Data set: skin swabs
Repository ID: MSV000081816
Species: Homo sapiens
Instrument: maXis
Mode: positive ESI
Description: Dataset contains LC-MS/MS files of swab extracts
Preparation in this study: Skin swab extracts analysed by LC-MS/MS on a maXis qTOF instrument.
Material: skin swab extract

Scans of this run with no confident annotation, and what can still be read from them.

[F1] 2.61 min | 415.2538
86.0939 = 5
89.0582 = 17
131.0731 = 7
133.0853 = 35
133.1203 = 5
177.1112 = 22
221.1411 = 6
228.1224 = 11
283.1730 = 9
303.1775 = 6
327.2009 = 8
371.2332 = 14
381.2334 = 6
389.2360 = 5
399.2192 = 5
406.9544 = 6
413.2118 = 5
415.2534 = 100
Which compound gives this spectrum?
Likely Nonaethylene glycol, OCCOCCOCCOCCOCCOCCOCCOCCOCCO (C18H38O10, [M+H]+).

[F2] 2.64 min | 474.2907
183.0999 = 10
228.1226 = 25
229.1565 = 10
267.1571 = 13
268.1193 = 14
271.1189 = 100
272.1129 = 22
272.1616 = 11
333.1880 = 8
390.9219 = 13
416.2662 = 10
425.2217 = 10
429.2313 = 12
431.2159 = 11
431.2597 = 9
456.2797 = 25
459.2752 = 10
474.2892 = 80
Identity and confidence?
Losses from the precursor: H2O to 456.2797, C2H7N to 429.2313.

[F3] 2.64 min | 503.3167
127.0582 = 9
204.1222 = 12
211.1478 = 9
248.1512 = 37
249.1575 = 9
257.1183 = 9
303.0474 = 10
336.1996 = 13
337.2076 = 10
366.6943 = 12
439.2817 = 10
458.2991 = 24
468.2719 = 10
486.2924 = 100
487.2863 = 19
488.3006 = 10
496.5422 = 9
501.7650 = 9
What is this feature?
Losses from the precursor: NH3 to 486.2924, CH3NO to 458.2991.

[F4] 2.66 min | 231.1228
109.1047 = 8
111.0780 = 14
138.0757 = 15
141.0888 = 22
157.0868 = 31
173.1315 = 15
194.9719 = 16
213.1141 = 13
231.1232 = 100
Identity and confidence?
Best ion formula, uncertain: C11H19O5+.

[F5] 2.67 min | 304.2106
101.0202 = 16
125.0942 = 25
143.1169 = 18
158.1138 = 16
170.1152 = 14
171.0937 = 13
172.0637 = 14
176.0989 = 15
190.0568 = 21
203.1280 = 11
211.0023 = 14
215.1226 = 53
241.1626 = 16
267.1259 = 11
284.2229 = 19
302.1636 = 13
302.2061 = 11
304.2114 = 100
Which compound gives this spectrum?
Best ion formula, uncertain: C15H30NO5+. A better scan would help confirm this. Some main peaks are unassigned, so the spectrum may be mixed.

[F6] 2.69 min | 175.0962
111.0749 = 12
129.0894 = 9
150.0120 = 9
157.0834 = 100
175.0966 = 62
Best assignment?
Composition C8H15O4+; not identified further. A better scan would help confirm this.

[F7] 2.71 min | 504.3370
89.0614 = 1 C4H9O2+
133.0857 = 7 C6H13O3+
177.1114 = 5 C8H17O4+
221.1378 = 3 C10H21O5+
223.1545 = 1
459.2805 = 24 C20H43O11+ (C2H7N lost)
460.2844 = 6
461.2914 = 1
486.2953 = 3
487.2906 = 3
501.4801 = 1
504.3376 = 100 C22H50NO11+ precursor
Annotation?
Best ion formula, uncertain: C22H50NO11+. Confidence 0.50.
Ranked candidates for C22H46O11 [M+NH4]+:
- CCOCCOCCOCCOCCOCCOCCOCCOCCOCCOCCO (0.43)
- none of these (0.57)

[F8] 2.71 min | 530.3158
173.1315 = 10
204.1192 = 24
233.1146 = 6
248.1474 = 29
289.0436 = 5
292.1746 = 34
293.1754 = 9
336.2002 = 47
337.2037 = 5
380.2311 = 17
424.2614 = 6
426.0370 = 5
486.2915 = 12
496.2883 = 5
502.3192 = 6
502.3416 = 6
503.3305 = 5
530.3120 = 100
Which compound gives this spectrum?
Ranked ion formulas (unconfirmed): C27H48NO7S+ (83% of fragment height). Losses from the precursor: CO to 502.3192.
